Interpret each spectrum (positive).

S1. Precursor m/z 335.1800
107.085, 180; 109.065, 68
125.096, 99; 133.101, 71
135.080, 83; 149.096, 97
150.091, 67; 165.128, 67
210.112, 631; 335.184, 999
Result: Small ions: 165.128 C11H17O+, 149.096 C10H13O+, 135.080 C9H11O+, 133.101 C10H13+, 125.096 C8H13O+, 109.065 C7H9O+, 107.085 C8H11+. Tentative formulas, best first: C14H27N2O7+, score 0.20. RT 3.8 min.

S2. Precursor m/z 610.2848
87.044, 107 = C4H7O2+; 97.028, 147 = C5H5O2+
115.039, 144 = C5H7O3+; 133.050, 130 = C5H9O4+
211.075, 318 = C14H11O2+; 225.091, 92 = C15H13O2+
281.153, 999 = C19H21O2+; 282.157, 87
305.153, 180 = C21H21O2+; 347.165, 132
Result: Tentatively Aceroside III, OCC1(O)COC(OCC2OC(OC3CCCCc4ccc(O)c(c4)Oc4ccc(cc4)CC3)C(O)C(O)C2O)C1O or a related isomer (C30H40O12, [M+NH4]+). (p = 0.52). RT 3.8 min.
Ranked candidates for C30H40O12 [M+NH4]+: Aceroside III, OCC1(O)COC(OCC2OC(OC3CCCCc4ccc(O)c(c4)Oc4ccc(cc4)CC3)C(O)C(O)C2O)C1O (0.34) | OCC1(O)COC(OCC2OC(OC3CCCCc4ccc(O)c(c4)Oc4cccc(c4)CC3)C(O)C(O)C2O)C1O (0.13) | other (0.53)

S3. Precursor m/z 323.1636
99.044, 163 = C5H7O2+; 109.065, 87 = C7H9O+
207.081, 168 = C15H11O+; 221.060, 245 = C15H9O2+
223.076, 163 = C15H11O2+; 235.075, 999 = C16H11O2+ loss of C5H12O
249.092, 220 = C17H13O2+ loss of C4H10O; 253.086, 398 = C16H13O3+ loss of C5H10
305.150, 477; 323.159, 199
Result: C21H23O3+; most likely C21H22O3 as [M+H]+. No structure assigned. (p = 0.70). RT 3.9 min.

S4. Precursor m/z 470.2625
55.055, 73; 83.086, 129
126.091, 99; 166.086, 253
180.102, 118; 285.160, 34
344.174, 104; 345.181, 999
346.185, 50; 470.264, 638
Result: Small ions: 126.091 C7H12NO+, 83.086 C6H11+, 55.055 C4H7+. RT 3.9 min.

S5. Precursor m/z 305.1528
81.070, 98 = C6H9+; 95.049, 103 = C6H7O+
109.065, 91 = C7H9O+; 123.080, 88 = C8H11O+
135.080, 120 = C9H11O+; 161.096, 95 = C11H13O+
180.102, 999; 221.061, 87
223.076, 213 = C15H11O2+ loss of C6H10; 235.075, 767 = C16H11O2+ loss of C5H10
Result: The ion is C21H21O2+. This scan alone may not settle the call. (p = 0.93). RT 3.9 min.

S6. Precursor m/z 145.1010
91.054, 87 = C7H7+ loss of C4H6; 97.008, 39
105.070, 153 = C8H9+ loss of C3H4; 115.054, 60 = C9H7+ loss of C2H6
117.070, 334 = C9H9+ loss of C2H4; 121.966, 58
122.019, 480; 130.078, 110 = C10H10+•
143.086, 41; 145.101, 999 = C11H13+ (precursor)
Result: The ion is C11H13+. (p = 1.00). RT 3.9 min.
Ranked candidates for C11H14O [M+H-H2O]+: 4-methyl-1,2,3,4-tetrahydronaphthalen-1-ol, CC1CCC(O)c2ccccc21 (0.07) | 1-methyl-3,4-dihydro-2H-naphthalen-1-ol, CC1(O)CCCc2ccccc21 (0.07) | 2,2-dimethyl-1,3-dihydroinden-1-ol, CC1(C)Cc2ccccc2C1O (0.03) | other (0.83)

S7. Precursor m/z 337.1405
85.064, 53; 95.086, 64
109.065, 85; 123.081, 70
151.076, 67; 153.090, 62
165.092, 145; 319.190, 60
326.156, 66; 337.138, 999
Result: Small ions: 151.076 C9H11O2+, 123.081 C8H11O+, 109.065 C7H9O+, 95.086 C7H11+, 85.064 C5H9O+. RT 3.9 min.

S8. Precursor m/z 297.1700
95.086, 90 = C7H11+; 99.080, 102 = C6H11O+
105.070, 101 = C8H9+; 107.049, 482 = C7H7O+
123.080, 161 = C8H11O+; 133.065, 999 = C9H9O+
153.091, 53 = C9H13O2+; 237.091, 140
279.137, 110; 297.169, 289 = C16H25O5+ (precursor)
Result: Tentative composition C16H25O5+. This scan alone may not settle the call. (p = 0.85). RT 4.0 min.

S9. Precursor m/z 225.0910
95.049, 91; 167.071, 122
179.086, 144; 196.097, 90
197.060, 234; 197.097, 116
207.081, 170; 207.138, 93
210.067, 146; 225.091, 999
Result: The ion is C15H13O2+. RT 4.0 min.

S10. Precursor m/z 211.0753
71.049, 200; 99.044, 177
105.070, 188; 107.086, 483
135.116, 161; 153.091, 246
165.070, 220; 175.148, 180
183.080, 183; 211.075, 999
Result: The ion is C14H11O2+. RT 4.0 min.

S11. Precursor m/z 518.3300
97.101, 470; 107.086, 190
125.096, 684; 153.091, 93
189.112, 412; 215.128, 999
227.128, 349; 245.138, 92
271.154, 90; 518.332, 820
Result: Small ions: 125.096 C8H13O+, 107.086 C8H11+, 97.101 C7H13+. Tentative formulas, best first: C26H48NO9+, score 0.24. RT 4.1 min.

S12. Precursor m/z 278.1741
86.096, 999 = C5H12N+; 93.070, 100 = C7H9+
107.085, 121 = C8H11+; 121.101, 87 = C9H13+
124.087, 89; 149.096, 92 = C10H13O+
204.044, 105; 223.076, 190
237.090, 149; 278.175, 691 = C16H24NO3+ (precursor)
Result: [M+H]+ of C16H23NO3; best candidate, uncertain: O=C(CCCCc1ccc(O)c(O)c1)N1CCCCC1. This scan alone may not settle the call. (p = 0.62). RT 4.1 min.
Ranked candidates for C16H23NO3 [M+H]+: O=C(CCCCc1ccc(O)c(O)c1)N1CCCCC1 (0.62) | other (0.38)

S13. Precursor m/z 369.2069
67.054, 262 = C5H7+; 81.034, 236 = C5H5O+
81.070, 318 = C6H9+; 83.086, 413 = C6H11+
93.070, 229 = C7H9+; 95.049, 999 = C6H7O+
107.085, 257 = C8H11+; 135.117, 282 = C10H15+
337.108, 247; 351.195, 399 = C23H27O3+ loss of H2O
Result: Tentative composition C23H29O4+. This scan alone may not settle the call. (p = 0.61). RT 4.1 min.

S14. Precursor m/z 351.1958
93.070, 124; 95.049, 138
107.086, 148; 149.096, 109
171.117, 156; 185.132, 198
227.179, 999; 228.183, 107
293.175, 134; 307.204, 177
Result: Tentative formulas, best first: C23H27O3+, score 0.65. Assuming C23H27O3+: main product ions: 307.204 C22H27O+, 227.179 C17H23+, 185.132 C14H17+, 171.117 C13H15+, 149.096 C10H13O+, 107.086 C8H11+, 95.049 C6H7O+, 93.070 C7H9+. RT 4.1 min.

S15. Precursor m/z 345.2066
107.086, 221 = C8H11+; 119.085, 105 = C9H11+
147.116, 125 = C11H15+; 163.112, 119 = C11H15O+
251.179, 112 = C19H23+ loss of C2H6O4; 253.195, 116 = C19H25+ loss of C2H4O4
269.190, 122 = C19H25O+ loss of C2H4O3; 270.197, 311 = C19H26O+•
313.105, 389; 345.206, 999 = C21H29O4+ (precursor)
Result: Tentative composition C21H29O4+. (p = 0.53). RT 4.1 min.

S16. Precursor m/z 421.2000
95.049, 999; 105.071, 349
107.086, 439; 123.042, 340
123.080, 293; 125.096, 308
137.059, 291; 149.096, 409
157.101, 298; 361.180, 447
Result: Precursor loses C2H4O2 to 361.180. Small ions: 157.101 C12H13+, 149.096 C10H13O+, 125.096 C8H13O+, 123.080 C8H11O+, 107.086 C8H11+, 95.049 C6H7O+. RT 4.1 min.

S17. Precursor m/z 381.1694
72.081, 999; 89.107, 792
95.049, 718 = C6H7O+; 95.085, 275 = C7H11+
99.044, 224 = C5H7O2+; 109.065, 231 = C7H9O+
109.101, 258 = C8H13+; 123.080, 241 = C8H11O+
145.065, 227 = C10H9O+; 363.301, 503
Result: Tentative composition C23H25O5+. This scan alone may not settle the call. (p = 0.86). RT 4.1 min.

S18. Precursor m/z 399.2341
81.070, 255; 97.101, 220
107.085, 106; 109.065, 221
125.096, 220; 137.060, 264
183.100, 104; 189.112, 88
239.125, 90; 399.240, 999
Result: Small ions: 137.060 C8H9O2+, 125.096 C8H13O+, 109.065 C7H9O+, 107.085 C8H11+, 97.101 C7H13+, 81.070 C6H9+. Tentative formulas, best first: C19H36NaO7+, score 0.09. RT 4.2 min.

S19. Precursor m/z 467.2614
107.085, 52 = C8H11+; 123.042, 66 = C5H8NaO2+
167.068, 73 = C7H12NaO3+; 233.114, 83 = C12H18NaO3+
251.126, 999 = C12H20NaO4+; 265.141, 152 = C13H22NaO4+
291.156, 54 = C15H24NaO4+; 293.136, 140 = C14H22NaO5+
351.177, 78 = C17H28NaO6+; 467.262, 260 = C23H40NaO8+ (precursor)
Result: Tentative composition C23H40NaO8+. (p = 0.70). RT 4.2 min.

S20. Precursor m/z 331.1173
67.055, 47 = C5H7+; 107.086, 46 = C8H11+
109.101, 263 = C8H13+; 137.060, 52 = C8H9O2+
158.154, 53; 170.118, 333
183.080, 122 = C13H11O+; 188.128, 241
211.076, 122 = C14H11O2+; 331.117, 999 = C18H19O6+ (precursor)
Result: Tentative composition C18H19O6+. This scan alone may not settle the call. (p = 0.86). RT 4.2 min.

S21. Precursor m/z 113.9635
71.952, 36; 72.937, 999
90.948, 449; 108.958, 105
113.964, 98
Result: Probably not a sample metabolite as such: iron adduct ion, FeC2H4NO+. (p = 0.97). RT 4.2 min.

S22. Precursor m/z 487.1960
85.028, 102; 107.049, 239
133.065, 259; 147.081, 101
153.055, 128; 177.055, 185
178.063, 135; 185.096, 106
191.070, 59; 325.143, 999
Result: Precursor loses C6H10O5 to 325.143. Tentative formulas, best first: C26H31O9+, score 0.88. Assuming C26H31O9+: fragment formulas: 325.143 C20H21O4+, 191.070 C11H11O3+, 185.096 C13H13O+, 177.055 C10H9O3+, 153.055 C8H9O3+, 147.081 C10H11O+, 133.065 C9H9O+, 107.049 C7H7O+, 85.028 C4H5O2+. RT 4.3 min.

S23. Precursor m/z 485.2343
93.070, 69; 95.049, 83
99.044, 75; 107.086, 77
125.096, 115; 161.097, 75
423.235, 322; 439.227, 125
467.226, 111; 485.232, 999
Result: Small ions: 125.096 C8H13O+, 107.086 C8H11+, 99.044 C5H7O2+, 95.049 C6H7O+, 93.070 C7H9+. RT 4.4 min.

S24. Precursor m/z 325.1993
81.070, 107 = C6H9+; 93.070, 102 = C7H9+
95.086, 210 = C7H11+; 97.065, 194 = C6H9O+
123.080, 116 = C8H11O+; 125.096, 105 = C8H13O+
151.076, 112 = C9H11O2+; 265.086, 117
307.190, 108 = C18H27O4+ loss of H2O; 325.199, 999 = C18H29O5+ (precursor)
Result: Tentative composition C18H29O5+. This scan alone may not settle the call. (p = 0.87). RT 4.5 min.

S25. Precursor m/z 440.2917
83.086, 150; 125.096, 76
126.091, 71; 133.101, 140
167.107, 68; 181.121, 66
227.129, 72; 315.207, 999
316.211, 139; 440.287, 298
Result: Small ions: 133.101 C10H13+, 126.091 C7H12NO+, 125.096 C8H13O+, 83.086 C6H11+. RT 4.5 min.

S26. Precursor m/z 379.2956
72.081, 619 = C4H10N+; 81.070, 237 = C6H9+
93.070, 171 = C7H9+; 95.086, 222 = C7H11+
109.101, 190 = C8H13+; 127.112, 233 = C8H15O+
165.127, 169 = C11H17O+; 209.117, 381 = C12H17O3+
361.285, 177 = C22H37N2O2+ loss of H2O; 379.294, 999 = C22H39N2O3+ (precursor)
Result: C22H39N2O3+; most likely C22H38N2O3 as [M+H]+. No structure assigned. This scan alone may not settle the call. (p = 0.77). RT 4.5 min.

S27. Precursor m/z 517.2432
81.034, 410 = C5H5O+; 95.049, 999 = C6H7O+
119.086, 287 = C9H11+; 159.081, 298 = C11H11O+
159.117, 271 = C12H15+; 173.096, 278 = C12H13O+
185.096, 893 = C13H13O+; 199.112, 478 = C14H15O+
237.128, 281; 245.116, 421 = C15H17O3+
Result: C28H37O9+; most likely C28H36O9 as [M+H]+. No structure assigned. (p = 0.80). RT 4.6 min.

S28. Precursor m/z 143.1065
55.055, 192 = C4H7+ loss of C4H8O2; 71.049, 861 = C4H7O+ loss of C4H8O
84.960, 999; 85.065, 466 = C5H9O+ loss of C3H6O
97.101, 251 = C7H13+ loss of CH2O2; 102.970, 315
107.085, 513 = C8H11+ loss of 2 H2O; 120.023, 305
125.096, 227 = C8H13O+ loss of H2O; 128.062, 670
Result: The ion is C8H15O2+. (p = 1.00). RT 4.6 min.

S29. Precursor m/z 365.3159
70.065, 134 = C4H8N+; 72.081, 748 = C4H10N+
81.070, 243 = C6H9+; 93.070, 120 = C7H9+
95.085, 293 = C7H11+; 119.085, 131 = C9H11+
135.081, 106 = C9H11O+; 347.222, 110
348.289, 684 = C22H38NO2+ loss of NH3; 365.317, 999 = C22H41N2O2+ (precursor)
Result: Tentatively the lipid FA 18:3;O amide of putrescine (C22H40N2O2, [M+H]+). (p = 0.80). RT 4.6 min.

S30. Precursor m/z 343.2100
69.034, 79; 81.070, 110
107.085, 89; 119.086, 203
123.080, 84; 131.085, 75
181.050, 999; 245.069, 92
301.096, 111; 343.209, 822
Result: Small ions: 131.085 C10H11+, 123.080 C8H11O+, 119.086 C9H11+, 107.085 C8H11+, 81.070 C6H9+, 69.034 C4H5O+. RT 4.6 min.

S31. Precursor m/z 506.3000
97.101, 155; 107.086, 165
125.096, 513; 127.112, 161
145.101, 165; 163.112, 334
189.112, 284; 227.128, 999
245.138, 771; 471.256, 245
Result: Small ions: 163.112 C11H15O+, 145.101 C11H13+, 127.112 C8H15O+, 125.096 C8H13O+, 107.086 C8H11+, 97.101 C7H13+. RT 4.6 min.

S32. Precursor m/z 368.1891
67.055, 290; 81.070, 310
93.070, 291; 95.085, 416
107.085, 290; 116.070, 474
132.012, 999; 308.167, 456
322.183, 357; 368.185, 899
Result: Precursor loses CH2O2 to 322.183, C2H4O2 to 308.167. Tentative formulas, best first: C19H30NO4S+, score 0.82. The first would be C19H29NO4S as [M+H]+. Assuming C19H30NO4S+: peaks explained: 322.183 C18H28NO2S+, 308.167 C17H26NO2S+, 132.012 C4H6NO2S+, 116.070 C5H10NO2+, 107.085 C8H11+, 95.085 C7H11+, 93.070 C7H9+, 81.070 C6H9+, 67.055 C5H7+. RT 4.7 min.

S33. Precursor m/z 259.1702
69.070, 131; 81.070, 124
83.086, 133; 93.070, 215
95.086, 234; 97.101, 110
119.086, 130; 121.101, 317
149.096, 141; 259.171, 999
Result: Small ions: 149.096 C10H13O+, 121.101 C9H13+, 119.086 C9H11+, 97.101 C7H13+, 95.086 C7H11+, 93.070 C7H9+, 83.086 C6H11+, 81.070 C6H9+, 69.070 C5H9+. RT 4.7 min.

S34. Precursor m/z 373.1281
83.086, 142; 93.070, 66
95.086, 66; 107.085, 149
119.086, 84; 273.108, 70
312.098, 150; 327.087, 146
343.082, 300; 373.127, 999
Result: Precursor loses C2H6O to 327.087. Tentative formulas, best first: C20H21O7+, score 0.78. The first would be C20H20O7 as [M+H]+. Assuming C20H21O7+: peaks explained: 343.082 C18H15O7+, 327.087 C18H15O6+, 119.086 C9H11+, 107.085 C8H11+, 95.086 C7H11+, 93.070 C7H9+, 83.086 C6H11+. RT 4.7 min.

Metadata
Organism or sample type: Homo sapiens
Acquired on: Q Exactive
Preparation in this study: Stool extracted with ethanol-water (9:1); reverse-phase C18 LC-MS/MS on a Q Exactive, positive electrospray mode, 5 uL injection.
Material: stool
Treatment: sleep restriction/sleep loss
Time: visit 2
Method: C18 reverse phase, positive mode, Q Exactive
Extract: ethanol-water (9:1)
Project: ONR Primary - Stool
